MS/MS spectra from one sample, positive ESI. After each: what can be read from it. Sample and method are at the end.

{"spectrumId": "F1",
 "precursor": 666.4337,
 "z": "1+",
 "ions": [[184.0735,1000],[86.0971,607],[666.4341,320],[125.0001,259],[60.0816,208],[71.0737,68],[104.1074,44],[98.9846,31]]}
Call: A weak lead: PC 25:1;O2, C33H64NO10P, [M+H]+. It comes off at 770 s.
Peaks:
60.0816 C3H10N+
86.0971 C5H12N+
104.1074 C5H14NO+
125.0001 C2H6O4P+
184.0735 C5H15NO4P+
666.4341 precursor

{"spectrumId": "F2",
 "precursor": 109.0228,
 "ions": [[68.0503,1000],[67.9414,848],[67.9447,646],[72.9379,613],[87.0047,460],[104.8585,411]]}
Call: Likely inorganic or metal-containing ion. It comes off at 770 s.

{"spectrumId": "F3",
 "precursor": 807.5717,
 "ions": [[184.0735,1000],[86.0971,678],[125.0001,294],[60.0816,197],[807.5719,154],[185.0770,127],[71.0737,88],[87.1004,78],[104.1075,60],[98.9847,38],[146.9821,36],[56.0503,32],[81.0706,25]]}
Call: Likely the lipid PC 38:6 (C46H80NO8P, [M+H]+). What was isolated is the M+1 isotope of that ion. It comes off at 770 s.

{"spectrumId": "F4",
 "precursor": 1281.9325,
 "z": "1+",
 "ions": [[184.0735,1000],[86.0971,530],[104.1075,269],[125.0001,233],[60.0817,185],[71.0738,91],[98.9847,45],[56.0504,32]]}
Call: Low-mass fragments fit 104.1075 C5H14NO+, 86.0971 C5H12N+, 60.0817 C3H10N+. It comes off at 770 s.

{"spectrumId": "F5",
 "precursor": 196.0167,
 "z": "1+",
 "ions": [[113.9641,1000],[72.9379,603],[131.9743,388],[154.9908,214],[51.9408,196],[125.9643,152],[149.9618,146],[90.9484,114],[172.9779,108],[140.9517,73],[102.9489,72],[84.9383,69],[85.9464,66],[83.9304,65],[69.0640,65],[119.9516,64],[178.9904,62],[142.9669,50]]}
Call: Likely inorganic or metal-containing ion. It comes off at 771 s.

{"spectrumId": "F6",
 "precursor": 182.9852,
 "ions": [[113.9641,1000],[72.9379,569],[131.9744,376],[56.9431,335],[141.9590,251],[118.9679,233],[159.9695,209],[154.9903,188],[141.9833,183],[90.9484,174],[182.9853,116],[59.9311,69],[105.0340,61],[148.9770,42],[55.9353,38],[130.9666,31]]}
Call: Likely inorganic or metal-containing ion. It comes off at 771 s.

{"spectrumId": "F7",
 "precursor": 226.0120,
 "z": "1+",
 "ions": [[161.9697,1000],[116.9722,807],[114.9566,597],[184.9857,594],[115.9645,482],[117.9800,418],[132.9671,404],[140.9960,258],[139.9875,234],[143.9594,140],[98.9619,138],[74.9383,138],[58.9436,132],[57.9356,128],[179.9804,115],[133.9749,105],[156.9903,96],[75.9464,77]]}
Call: Likely inorganic or metal-containing ion. It comes off at 773 s.

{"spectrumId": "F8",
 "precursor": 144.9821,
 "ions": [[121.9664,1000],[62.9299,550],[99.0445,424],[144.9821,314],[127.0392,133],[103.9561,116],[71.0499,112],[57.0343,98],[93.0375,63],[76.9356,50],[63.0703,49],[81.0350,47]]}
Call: Likely inorganic or metal-containing ion. This scan alone may not settle the call. It comes off at 774 s.

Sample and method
Source: Mus musculus domesticus
Instrument: Q Exactive
Material: serum
Project: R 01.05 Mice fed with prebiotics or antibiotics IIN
